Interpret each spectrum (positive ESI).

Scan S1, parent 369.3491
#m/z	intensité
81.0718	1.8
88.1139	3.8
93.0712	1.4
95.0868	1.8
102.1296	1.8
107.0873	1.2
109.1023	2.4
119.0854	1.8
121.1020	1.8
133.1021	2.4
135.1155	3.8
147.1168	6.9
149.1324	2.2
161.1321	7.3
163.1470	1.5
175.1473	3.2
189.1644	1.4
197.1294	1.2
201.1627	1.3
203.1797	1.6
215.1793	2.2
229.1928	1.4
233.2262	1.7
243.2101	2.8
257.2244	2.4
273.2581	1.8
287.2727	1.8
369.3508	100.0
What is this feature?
Ion formula probably C27H45+. RT 723 s.
Assigned peaks: 369.3508 C27H45+ (precursor); 287.2727 C21H35+ loss of C6H10; 273.2581 C20H33+ loss of C7H12; 243.2101 C18H27+; 233.2262 C17H29+; 215.1793 C16H23+; 203.1797 C15H23+; 201.1627 C15H21+; 189.1644 C14H21+; 175.1473 C13H19+; 161.1321 C12H17+; 149.1324 C11H17+; 147.1168 C11H15+; 133.1021 C10H13+; 121.1020 C9H13+; 119.0854 C9H11+

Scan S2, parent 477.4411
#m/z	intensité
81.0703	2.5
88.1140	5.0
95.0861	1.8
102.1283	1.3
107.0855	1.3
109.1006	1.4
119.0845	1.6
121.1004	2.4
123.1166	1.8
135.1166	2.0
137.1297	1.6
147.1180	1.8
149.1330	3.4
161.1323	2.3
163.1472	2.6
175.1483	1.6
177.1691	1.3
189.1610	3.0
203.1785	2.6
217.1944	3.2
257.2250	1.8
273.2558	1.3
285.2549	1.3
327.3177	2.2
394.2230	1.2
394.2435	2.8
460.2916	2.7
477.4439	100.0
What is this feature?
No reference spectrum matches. No confident formula. Fragments with one fitting formula: 161.1323 C12H17+, 149.1330 C11H17+, 135.1166 C10H15+, 123.1166 C9H15+, 121.1004 C9H13+, 109.1006 C8H13+, 107.0855 C8H11+, 102.1283 C6H16N+, 95.0861 C7H11+, 81.0703 C6H9+. RT 740 s.

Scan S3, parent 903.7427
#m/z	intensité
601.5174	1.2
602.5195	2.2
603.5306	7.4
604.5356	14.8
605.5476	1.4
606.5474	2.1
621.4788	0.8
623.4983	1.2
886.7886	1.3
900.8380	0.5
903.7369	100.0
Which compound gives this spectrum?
Ion formula probably C57H100NaO6+. Another ion of the same compound would help confirm this. RT 762 s.

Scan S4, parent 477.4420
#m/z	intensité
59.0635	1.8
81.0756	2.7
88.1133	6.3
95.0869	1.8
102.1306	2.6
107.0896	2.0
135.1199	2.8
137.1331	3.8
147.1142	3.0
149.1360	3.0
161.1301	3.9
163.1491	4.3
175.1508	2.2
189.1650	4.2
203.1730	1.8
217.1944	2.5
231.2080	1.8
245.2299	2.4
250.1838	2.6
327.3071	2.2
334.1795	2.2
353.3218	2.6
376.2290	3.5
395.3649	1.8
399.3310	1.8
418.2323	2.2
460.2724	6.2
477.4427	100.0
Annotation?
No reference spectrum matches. No confident formula. Fragments with one fitting formula: 163.1491 C12H19+, 137.1331 C10H17+. RT 772 s.

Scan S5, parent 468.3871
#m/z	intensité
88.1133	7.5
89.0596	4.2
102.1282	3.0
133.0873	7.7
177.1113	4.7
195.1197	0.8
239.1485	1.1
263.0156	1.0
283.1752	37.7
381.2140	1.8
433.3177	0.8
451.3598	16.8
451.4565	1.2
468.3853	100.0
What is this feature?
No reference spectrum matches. No confident formula. Fragments with one fitting formula: 102.1282 C6H16N+, 89.0596 C4H9O2+. RT 808 s.

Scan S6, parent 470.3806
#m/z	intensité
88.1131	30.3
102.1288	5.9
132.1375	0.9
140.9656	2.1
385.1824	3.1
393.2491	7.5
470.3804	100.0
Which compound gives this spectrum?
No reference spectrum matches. Tentative formulas, best first: C27H52NO5+ (44% of fragment height). Fragments with one fitting formula: 88.1131 C5H14N+. RT 814 s.

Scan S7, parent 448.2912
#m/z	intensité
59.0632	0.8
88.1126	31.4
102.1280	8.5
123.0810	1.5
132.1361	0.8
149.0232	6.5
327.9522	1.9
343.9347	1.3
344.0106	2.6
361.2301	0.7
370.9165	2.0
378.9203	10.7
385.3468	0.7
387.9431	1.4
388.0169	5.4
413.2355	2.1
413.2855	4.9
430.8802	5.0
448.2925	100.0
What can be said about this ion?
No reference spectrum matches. No confident formula. Fragments with one fitting formula: 102.1280 C6H16N+, 88.1126 C5H14N+. RT 835 s.

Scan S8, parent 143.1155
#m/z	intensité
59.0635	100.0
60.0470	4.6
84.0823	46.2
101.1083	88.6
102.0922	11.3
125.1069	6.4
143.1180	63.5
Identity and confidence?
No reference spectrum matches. No confident formula. Fragments with one fitting formula: 125.1069 C7H13N2+. RT 873 s.

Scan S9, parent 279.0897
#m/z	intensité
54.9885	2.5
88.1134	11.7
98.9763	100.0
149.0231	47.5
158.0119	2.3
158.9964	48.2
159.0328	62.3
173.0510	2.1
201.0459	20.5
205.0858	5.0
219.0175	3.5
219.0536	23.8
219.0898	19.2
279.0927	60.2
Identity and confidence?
Reads as metal adduct ion. RT 943 s.

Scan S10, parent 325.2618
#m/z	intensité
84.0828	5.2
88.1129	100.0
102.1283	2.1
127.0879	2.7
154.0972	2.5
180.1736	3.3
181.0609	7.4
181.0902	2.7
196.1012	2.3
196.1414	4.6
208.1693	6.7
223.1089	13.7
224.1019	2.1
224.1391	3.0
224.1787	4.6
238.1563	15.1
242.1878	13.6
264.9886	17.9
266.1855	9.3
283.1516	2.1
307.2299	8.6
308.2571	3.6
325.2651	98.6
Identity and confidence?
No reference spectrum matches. Tentative formulas, best first: C22H33N2+ (26% of fragment height). Fragments with one fitting formula: 88.1129 C5H14N+. RT 949 s.

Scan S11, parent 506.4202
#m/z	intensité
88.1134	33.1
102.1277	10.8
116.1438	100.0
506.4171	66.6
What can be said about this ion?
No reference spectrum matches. No confident formula. Fragments with one fitting formula: 116.1438 C7H18N+, 102.1277 C6H16N+. RT 974 s.

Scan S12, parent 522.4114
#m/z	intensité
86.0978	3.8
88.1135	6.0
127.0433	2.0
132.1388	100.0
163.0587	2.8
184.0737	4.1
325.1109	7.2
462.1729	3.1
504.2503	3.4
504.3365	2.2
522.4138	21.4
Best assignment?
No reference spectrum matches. Tentative formulas, best first: C31H56NO5+ (33% of fragment height). Fragments with one fitting formula: 132.1388 C7H18NO+. RT 986 s.

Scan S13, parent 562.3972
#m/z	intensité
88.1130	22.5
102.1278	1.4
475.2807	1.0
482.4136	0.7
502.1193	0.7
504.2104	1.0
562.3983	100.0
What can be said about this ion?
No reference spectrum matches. No confident formula. Fragments with one fitting formula: 102.1278 C6H16N+, 88.1130 C5H14N+. RT 996 s.

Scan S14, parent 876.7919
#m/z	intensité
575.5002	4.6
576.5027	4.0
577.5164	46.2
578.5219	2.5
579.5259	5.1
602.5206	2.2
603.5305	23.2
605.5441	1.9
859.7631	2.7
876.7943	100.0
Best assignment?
Ion formula probably C55H104NO6+. RT 1027 s.

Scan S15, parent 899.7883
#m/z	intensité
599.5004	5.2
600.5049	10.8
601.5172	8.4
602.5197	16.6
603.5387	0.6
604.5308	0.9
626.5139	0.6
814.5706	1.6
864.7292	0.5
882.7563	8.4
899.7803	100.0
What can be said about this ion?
Ion formula probably C57H104NO6+. The selected precursor is its M+1 isotope peak. RT 1035 s.

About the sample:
Organism or sample type: Mus musculus
Enos background: +/+
Health: diabetic
Material: kidney
Genotype: db/db
Title: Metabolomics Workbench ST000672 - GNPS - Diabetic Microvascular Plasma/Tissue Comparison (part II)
